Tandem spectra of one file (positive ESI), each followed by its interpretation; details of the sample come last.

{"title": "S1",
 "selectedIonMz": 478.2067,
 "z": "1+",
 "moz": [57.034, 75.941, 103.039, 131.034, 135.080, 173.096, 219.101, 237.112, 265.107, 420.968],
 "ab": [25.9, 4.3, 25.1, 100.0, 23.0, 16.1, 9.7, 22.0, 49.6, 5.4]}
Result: Likely formula C24H28O9 ([M+NH4]+, ion C24H32NO9+). Estimated probability 0.89. Retention 283 s.
Ranked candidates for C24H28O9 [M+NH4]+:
- 22% CC(C)(c1ccc(OCC(O)COC=O)cc1)c1ccc(OCC(COC=O)OC=O)cc1 (in silico)
- 78% not listed
Assigned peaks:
- 57.034 C3H5O+
- 103.039 C4H7O3+
- 131.034 C5H7O4+
- 135.080 C9H11O+
- 173.096 C12H13O+
- 219.101 C13H15O3+
- 237.112 C13H17O4+
- 265.107 C14H17O5+

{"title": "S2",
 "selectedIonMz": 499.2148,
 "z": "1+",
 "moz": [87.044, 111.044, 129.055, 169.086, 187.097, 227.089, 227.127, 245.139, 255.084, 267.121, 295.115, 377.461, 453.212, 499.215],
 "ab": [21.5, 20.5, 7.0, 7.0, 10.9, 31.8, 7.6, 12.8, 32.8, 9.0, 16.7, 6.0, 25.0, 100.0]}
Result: By mass alone: 169.086 C9H13O3+, 129.055 C6H9O3+, 111.044 C6H7O2+, 87.044 C4H7O2+. Retention 253 s.

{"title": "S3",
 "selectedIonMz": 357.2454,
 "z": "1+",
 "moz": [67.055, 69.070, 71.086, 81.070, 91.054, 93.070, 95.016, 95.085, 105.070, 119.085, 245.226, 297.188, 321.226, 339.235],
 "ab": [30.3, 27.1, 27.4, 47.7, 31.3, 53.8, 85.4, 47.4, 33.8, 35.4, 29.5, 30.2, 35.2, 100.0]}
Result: Neutral losses: H2O to 339.235, 2 H2O to 321.226. Ranked ion formulas (unconfirmed): C20H37O3S+, score 0.77. If C20H37O3S+: assigned ions: 339.235 C20H35O2S+, 321.226 C20H33OS+, 297.188 C17H29O2S+, 245.226 C18H29+, 119.085 C9H11+, 105.070 C8H9+, 95.085 C7H11+, 95.016 C2H7O2S+, 93.070 C7H9+, 91.054 C7H7+, 81.070 C6H9+, 71.086 C5H11+, 69.070 C5H9+, 67.055 C5H7+. Retention 286 s.

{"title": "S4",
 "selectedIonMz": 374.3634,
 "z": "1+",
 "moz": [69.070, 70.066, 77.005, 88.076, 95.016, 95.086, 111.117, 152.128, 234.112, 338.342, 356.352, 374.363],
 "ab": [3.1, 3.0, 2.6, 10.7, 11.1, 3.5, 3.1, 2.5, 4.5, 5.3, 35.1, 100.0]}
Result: Neutral losses: H2O to 356.352, 2 H2O to 338.342. By mass alone: 111.117 C8H15+, 95.086 C7H11+, 88.076 C4H10NO+, 70.066 C4H8N+, 69.070 C5H9+. Retention 274 s.

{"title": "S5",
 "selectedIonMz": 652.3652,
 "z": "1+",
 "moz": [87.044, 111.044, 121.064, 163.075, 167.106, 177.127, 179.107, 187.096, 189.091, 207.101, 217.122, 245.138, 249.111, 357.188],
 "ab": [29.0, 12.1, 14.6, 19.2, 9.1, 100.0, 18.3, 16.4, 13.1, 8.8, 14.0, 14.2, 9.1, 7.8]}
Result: By mass alone: 111.044 C6H7O2+, 87.044 C4H7O2+. Retention 266 s.

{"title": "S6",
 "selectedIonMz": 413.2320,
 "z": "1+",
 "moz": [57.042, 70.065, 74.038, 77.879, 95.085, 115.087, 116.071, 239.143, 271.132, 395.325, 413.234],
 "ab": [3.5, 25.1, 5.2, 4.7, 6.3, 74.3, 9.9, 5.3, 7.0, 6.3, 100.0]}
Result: By mass alone: 116.071 C5H10NO2+, 115.087 C5H11N2O+, 95.085 C7H11+, 70.065 C4H8N+. Retention 289 s.

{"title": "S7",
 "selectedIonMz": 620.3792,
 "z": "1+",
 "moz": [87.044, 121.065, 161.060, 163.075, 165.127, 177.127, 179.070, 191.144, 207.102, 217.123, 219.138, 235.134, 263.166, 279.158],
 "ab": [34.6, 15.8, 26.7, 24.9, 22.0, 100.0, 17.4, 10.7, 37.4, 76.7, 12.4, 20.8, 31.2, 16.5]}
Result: By mass alone: 165.127 C11H17O+, 121.065 C8H9O+, 87.044 C4H7O2+. Retention 280 s.

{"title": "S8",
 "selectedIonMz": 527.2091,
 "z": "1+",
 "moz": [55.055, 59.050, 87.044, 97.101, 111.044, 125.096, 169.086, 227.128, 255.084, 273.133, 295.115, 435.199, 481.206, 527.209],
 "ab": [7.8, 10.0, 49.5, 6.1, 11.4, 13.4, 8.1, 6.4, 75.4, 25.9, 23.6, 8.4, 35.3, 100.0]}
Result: By mass alone: 125.096 C8H13O+, 111.044 C6H7O2+, 97.101 C7H13+, 87.044 C4H7O2+, 59.050 C3H7O+, 55.055 C4H7+. Retention 284 s.

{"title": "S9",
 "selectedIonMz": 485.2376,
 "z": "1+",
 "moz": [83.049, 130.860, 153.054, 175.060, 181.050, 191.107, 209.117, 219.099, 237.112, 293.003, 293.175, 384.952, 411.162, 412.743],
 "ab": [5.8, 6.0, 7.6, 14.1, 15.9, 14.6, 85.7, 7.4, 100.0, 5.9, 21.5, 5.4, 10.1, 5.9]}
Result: Best ion formula, uncertain: C24H37O10+. Estimated probability 0.57. Retention 286 s.
Assigned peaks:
- 83.049 C5H7O+
- 153.054 C8H9O3+
- 175.060 C7H11O5+
- 181.050 C9H9O4+
- 191.107 C12H15O2+
- 209.117 C12H17O3+
- 237.112 C13H17O4+
- 293.175 C17H25O4+ loss of C7H12O6

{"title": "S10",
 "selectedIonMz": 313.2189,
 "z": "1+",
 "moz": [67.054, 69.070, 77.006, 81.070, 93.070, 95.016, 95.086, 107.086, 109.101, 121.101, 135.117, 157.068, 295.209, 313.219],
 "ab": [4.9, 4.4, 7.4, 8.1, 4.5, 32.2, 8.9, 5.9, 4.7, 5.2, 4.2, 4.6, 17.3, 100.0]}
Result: Best ion formula, uncertain: C18H33O2S+. Estimated probability 0.51. Retention 287 s.
Assigned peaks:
- 67.054 C5H7+
- 69.070 C5H9+
- 77.006 C2H5OS+
- 81.070 C6H9+
- 93.070 C7H9+
- 95.016 C2H7O2S+
- 95.086 C7H11+
- 107.086 C8H11+
- 109.101 C8H13+
- 121.101 C9H13+ loss of C9H20O2S
- 135.117 C10H15+ loss of C8H18O2S
- 157.068 C8H13OS+ loss of C10H20O
- 295.209 C18H31OS+ loss of H2O
- 313.219 C18H33O2S+ (precursor)

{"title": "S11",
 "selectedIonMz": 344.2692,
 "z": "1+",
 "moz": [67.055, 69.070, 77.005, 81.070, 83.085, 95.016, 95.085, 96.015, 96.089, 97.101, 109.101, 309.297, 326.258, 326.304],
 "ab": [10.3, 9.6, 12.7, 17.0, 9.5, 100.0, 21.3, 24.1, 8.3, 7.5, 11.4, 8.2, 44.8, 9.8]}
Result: Neutral losses: H2O to 326.258. By mass alone: 109.101 C8H13+, 97.101 C7H13+, 95.085 C7H11+, 83.085 C6H11+, 81.070 C6H9+, 69.070 C5H9+, 67.055 C5H7+. Retention 268 s.

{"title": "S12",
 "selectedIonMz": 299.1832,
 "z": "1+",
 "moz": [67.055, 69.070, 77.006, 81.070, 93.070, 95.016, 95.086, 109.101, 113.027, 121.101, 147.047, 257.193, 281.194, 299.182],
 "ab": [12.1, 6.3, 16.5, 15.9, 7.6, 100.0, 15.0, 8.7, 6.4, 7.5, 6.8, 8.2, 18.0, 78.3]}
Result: Best ion formula, uncertain: C14H28NaO5+. Another ion of the same compound would help confirm this. Retention 248 s.

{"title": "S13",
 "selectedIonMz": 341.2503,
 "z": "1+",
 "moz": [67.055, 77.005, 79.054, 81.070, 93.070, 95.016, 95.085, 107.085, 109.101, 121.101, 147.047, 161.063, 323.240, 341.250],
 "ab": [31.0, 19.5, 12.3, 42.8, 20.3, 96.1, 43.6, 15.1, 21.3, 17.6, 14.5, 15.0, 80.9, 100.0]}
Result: Neutral losses: H2O to 323.240. By mass alone: 121.101 C9H13+, 109.101 C8H13+, 107.085 C8H11+, 95.085 C7H11+, 93.070 C7H9+, 81.070 C6H9+, 79.054 C6H7+, 67.055 C5H7+. Ranked ion formulas (unconfirmed): C20H37O2S+, score 0.38. Retention 290 s.

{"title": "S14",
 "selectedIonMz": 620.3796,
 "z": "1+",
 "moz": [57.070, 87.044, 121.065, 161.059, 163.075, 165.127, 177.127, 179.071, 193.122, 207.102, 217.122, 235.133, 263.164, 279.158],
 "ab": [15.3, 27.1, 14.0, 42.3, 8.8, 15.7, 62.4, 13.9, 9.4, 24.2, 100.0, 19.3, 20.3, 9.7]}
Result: Ranked ion formulas (unconfirmed): C34H54NO9+, score 0.59. If right, neutral C34H50O9, [M+NH4]+. If C34H54NO9+: assigned ions: 279.158 C16H23O4+, 263.164 C16H23O3+, 235.133 C14H19O3+, 217.122 C14H17O2+, 207.102 C12H15O3+, 193.122 C12H17O2+, 179.071 C10H11O3+, 177.127 C12H17O+, 165.127 C11H17O+, 163.075 C10H11O2+, 161.059 C10H9O2+, 121.065 C8H9O+, 87.044 C4H7O2+, 57.070 C4H9+. Retention 248 s.

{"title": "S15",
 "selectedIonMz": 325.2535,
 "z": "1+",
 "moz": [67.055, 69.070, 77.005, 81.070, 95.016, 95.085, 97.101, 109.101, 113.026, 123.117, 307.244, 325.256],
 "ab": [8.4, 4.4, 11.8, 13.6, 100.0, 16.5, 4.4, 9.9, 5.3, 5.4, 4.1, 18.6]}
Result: Best ion formula, uncertain: C23H33O+. A better scan would help confirm this. Some main peaks are unassigned, so the spectrum may be mixed. Retention 261 s.

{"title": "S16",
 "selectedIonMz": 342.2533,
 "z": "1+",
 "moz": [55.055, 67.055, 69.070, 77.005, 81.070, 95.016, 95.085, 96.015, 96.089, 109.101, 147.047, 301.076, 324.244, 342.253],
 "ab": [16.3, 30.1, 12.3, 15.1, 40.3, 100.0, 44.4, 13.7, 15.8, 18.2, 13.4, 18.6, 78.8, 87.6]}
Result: Neutral losses: H2O to 324.244. By mass alone: 109.101 C8H13+, 95.085 C7H11+, 81.070 C6H9+, 69.070 C5H9+, 67.055 C5H7+, 55.055 C4H7+. Retention 244 s.

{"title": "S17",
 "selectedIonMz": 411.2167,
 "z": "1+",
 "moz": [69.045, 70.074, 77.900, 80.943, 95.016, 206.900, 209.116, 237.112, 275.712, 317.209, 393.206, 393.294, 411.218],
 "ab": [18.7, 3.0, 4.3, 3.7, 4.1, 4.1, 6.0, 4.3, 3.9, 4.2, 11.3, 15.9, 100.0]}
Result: Neutral losses: H2O to 393.206. By mass alone: 69.045 C3H5N2+. Retention 243 s.

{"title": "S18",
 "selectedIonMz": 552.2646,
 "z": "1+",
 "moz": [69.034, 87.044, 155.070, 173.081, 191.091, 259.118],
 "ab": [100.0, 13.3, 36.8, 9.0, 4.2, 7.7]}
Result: Likely CC(O)CC(=O)OC(C)CC(=O)OC(C)CC(=O)OC(C)CC(=O)OC(C)CC(=O)OC(C)CC(=O)O (C24H38O13, [M+NH4]+). Class: Carboxylic acids and derivatives. Estimated probability 0.79. Retention 242 s.
Ranked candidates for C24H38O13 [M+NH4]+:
- 79% CC(O)CC(=O)OC(C)CC(=O)OC(C)CC(=O)OC(C)CC(=O)OC(C)CC(=O)OC(C)CC(=O)O
- 21% not listed
Assigned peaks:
- 69.034 C4H5O+
- 87.044 C4H7O2+
- 155.070 C8H11O3+
- 173.081 C8H13O4+
- 191.091 C8H15O5+
- 259.118 C12H19O6+

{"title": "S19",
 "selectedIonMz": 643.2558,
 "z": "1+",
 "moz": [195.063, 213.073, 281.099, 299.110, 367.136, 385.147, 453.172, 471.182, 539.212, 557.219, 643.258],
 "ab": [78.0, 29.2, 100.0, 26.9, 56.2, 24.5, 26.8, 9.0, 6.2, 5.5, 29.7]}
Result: Likely CC(O)CC(=O)OC(C)CC(=O)OC(C)CC(=O)OC(C)CC(=O)OC(C)CC(=O)OC(C)CC(=O)OC(C)CC(=O)O (C28H44O15, [M+Na]+). Estimated probability 0.80. Retention 258 s.
Ranked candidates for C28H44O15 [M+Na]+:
- 80% CC(O)CC(=O)OC(C)CC(=O)OC(C)CC(=O)OC(C)CC(=O)OC(C)CC(=O)OC(C)CC(=O)OC(C)CC(=O)O
- 20% not listed
Assigned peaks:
- 195.063 C8H12NaO4+
- 213.073 C8H14NaO5+
- 281.099 C12H18NaO6+
- 299.110 C12H20NaO7+
- 367.136 C16H24NaO8+
- 385.147 C16H26NaO9+
- 453.172 C20H30NaO10+ loss of C8H14O5
- 471.182 C20H32NaO11+ loss of C8H12O4
- 539.212 C26H35O12+ loss of C2H9NaO3
- 557.219 C24H38NaO13+ loss of C4H6O2
- 643.258 C28H44NaO15+ (precursor)

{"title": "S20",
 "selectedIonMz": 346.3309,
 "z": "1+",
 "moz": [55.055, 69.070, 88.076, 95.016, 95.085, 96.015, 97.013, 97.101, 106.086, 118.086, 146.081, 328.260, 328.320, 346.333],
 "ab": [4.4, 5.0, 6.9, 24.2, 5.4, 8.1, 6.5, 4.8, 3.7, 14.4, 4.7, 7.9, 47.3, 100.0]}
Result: Best ion formula, uncertain: C20H44NO3+. Estimated probability 0.82. Retention 268 s.
Ranked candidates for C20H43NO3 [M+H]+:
- 13% 1-[bis(2-hydroxyethyl)amino]hexadecan-2-ol, CCCCCCCCCCCCCCC(O)CN(CCO)CCO
- 87% not listed
Assigned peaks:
- 55.055 C4H7+
- 69.070 C5H9+
- 88.076 C4H10NO+
- 95.085 C7H11+
- 97.101 C7H13+
- 106.086 C4H12NO2+
- 118.086 C5H12NO2+
- 328.320 C20H42NO2+ loss of H2O
- 346.333 C20H44NO3+ (precursor)

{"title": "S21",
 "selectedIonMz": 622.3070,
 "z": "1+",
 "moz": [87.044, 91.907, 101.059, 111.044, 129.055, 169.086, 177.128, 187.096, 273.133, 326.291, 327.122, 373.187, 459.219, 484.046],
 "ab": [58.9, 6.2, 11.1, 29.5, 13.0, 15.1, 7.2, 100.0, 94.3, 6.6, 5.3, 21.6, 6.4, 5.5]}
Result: By mass alone: 169.086 C9H13O3+, 129.055 C6H9O3+, 111.044 C6H7O2+, 101.059 C5H9O2+, 87.044 C4H7O2+. Retention 280 s.

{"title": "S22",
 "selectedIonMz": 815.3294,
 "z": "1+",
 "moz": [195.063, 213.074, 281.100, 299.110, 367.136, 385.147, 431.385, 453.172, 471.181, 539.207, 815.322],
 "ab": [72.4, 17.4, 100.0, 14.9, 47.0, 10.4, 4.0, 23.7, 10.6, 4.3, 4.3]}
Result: Likely CC(O)CC(=O)OC(C)CC(=O)OC(C)CC(=O)OC(C)CC(=O)OC(C)CC(=O)OC(C)CC(=O)OC(C)CC(=O)OC(C)CC(=O)OC(C)CC(=O)O (C36H56O19, [M+Na]+). Class: Carboxylic acids and derivatives. Estimated probability 0.78. Retention 284 s.
Ranked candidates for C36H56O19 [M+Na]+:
- 78% CC(O)CC(=O)OC(C)CC(=O)OC(C)CC(=O)OC(C)CC(=O)OC(C)CC(=O)OC(C)CC(=O)OC(C)CC(=O)OC(C)CC(=O)OC(C)CC(=O)O
- 22% not listed
Assigned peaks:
- 195.063 C8H12NaO4+
- 213.074 C8H14NaO5+
- 281.100 C12H18NaO6+
- 299.110 C12H20NaO7+
- 367.136 C16H24NaO8+
- 385.147 C16H26NaO9+
- 453.172 C20H30NaO10+
- 815.322 C36H56NaO19+ (precursor)

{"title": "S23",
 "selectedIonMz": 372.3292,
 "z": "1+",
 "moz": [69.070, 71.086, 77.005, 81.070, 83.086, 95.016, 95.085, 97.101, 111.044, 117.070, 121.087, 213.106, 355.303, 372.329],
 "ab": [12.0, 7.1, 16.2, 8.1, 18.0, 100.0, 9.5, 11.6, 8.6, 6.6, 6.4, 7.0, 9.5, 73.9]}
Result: By mass alone: 117.070 C9H9+, 111.044 C6H7O2+, 97.101 C7H13+, 95.085 C7H11+, 83.086 C6H11+, 81.070 C6H9+, 71.086 C5H11+, 69.070 C5H9+. Retention 251 s.

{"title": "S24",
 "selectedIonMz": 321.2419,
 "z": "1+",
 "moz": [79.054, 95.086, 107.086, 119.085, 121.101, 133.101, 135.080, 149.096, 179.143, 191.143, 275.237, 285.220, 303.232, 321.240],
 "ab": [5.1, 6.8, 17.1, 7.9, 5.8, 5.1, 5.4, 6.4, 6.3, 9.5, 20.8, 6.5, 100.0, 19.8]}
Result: Tentatively 12,15-Epoxy-13,14-dimethyloctadeca-12,14,16-trienoic acid, CC=Cc1oc(CCCCCCCCCCC(=O)O)c(C)c1C or a related isomer (C20H32O3, [M+H]+). Estimated probability 0.56. Retention 270 s.
Ranked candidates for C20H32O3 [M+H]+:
- 56% 12,15-Epoxy-13,14-dimethyloctadeca-12,14,16-trienoic acid, CC=Cc1oc(CCCCCCCCCCC(=O)O)c(C)c1C
- 6% 6-Oxocativic acid, CC1=CC(=O)C2C(C)(C)CCCC2(C)C1CCC(C)CC(=O)O
- 38% not listed
Assigned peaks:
- 79.054 C6H7+
- 95.086 C7H11+
- 107.086 C8H11+
- 119.085 C9H11+
- 121.101 C9H13+
- 133.101 C10H13+ loss of C10H20O3
- 135.080 C9H11O+ loss of C11H22O2
- 149.096 C10H13O+ loss of C10H20O2
- 179.143 C12H19O+ loss of C8H14O2
- 191.143 C13H19O+ loss of C7H14O2
- 275.237 C19H31O+ loss of CH2O2
- 303.232 C20H31O2+ loss of H2O
- 321.240 C20H33O3+ (precursor)

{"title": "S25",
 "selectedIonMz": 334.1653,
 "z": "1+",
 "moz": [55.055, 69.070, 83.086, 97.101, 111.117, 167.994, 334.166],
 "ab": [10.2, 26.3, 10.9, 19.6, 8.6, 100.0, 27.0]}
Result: Likely formula C19H27NS2 ([M+H]+, ion C19H28NS2+). Class: Benzothiazoles. Estimated probability 0.84. Retention 271 s.
Assigned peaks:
- 55.055 C4H7+
- 69.070 C5H9+
- 83.086 C6H11+
- 97.101 C7H13+
- 111.117 C8H15+
- 167.994 C7H6NS2+ loss of C12H22
- 334.166 C19H28NS2+ (precursor)

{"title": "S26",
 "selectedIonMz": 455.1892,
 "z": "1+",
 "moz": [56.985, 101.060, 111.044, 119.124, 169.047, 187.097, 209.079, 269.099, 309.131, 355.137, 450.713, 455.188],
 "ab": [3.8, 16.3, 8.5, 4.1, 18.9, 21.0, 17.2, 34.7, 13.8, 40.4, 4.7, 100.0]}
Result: Neutral losses: C6H10O4 to 309.131. By mass alone: 111.044 C6H7O2+, 101.060 C5H9O2+. Ranked ion formulas (unconfirmed): C20H32NaO10+, score 0.20. Retention 245 s.

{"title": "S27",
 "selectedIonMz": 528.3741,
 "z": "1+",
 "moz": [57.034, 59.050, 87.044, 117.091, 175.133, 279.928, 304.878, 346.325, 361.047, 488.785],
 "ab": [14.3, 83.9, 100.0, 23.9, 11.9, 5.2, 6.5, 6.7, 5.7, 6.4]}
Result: Likely formula C25H50O10 ([M+NH4]+, ion C25H54NO10+). Estimated probability 0.87. Retention 271 s.
Assigned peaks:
- 57.034 C3H5O+
- 59.050 C3H7O+
- 87.044 C4H7O2+
- 117.091 C6H13O2+
- 175.133 C9H19O3+

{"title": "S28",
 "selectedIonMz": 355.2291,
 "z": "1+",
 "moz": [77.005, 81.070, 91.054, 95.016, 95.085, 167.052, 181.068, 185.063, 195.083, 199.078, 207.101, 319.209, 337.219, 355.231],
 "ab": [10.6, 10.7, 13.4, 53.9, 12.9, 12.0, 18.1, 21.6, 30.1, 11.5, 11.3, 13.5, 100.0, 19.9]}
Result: Neutral losses: H2O to 337.219, 2 H2O to 319.209. By mass alone: 95.085 C7H11+, 91.054 C7H7+, 81.070 C6H9+. Ranked ion formulas (unconfirmed): C20H35O3S+, score 0.40. Retention 270 s.

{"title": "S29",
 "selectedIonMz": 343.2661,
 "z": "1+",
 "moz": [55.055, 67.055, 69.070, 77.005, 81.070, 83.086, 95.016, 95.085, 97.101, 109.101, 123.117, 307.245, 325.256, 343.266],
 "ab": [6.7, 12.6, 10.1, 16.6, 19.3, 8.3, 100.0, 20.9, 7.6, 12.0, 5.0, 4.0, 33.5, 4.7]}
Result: Likely formula C20H38O2S ([M+H]+, ion C20H39O2S+). Estimated probability 0.74. Retention 290 s.
Ranked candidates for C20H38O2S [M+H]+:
- 18% CCCCCC=CCC=CCCCCCCCCS(=O)CCO (in silico)
- 82% not listed
Assigned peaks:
- 55.055 C4H7+
- 67.055 C5H7+
- 69.070 C5H9+
- 77.005 C2H5OS+
- 81.070 C6H9+
- 83.086 C6H11+
- 95.016 C2H7O2S+
- 95.085 C7H11+
- 97.101 C7H13+
- 109.101 C8H13+
- 123.117 C9H15+
- 307.245 C20H35S+ loss of 2 H2O
- 325.256 C20H37OS+ loss of H2O
- 343.266 C20H39O2S+ (precursor)

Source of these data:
MS platform: Q Exactive
Run type: blank
Data set: Bacteriophage
Repository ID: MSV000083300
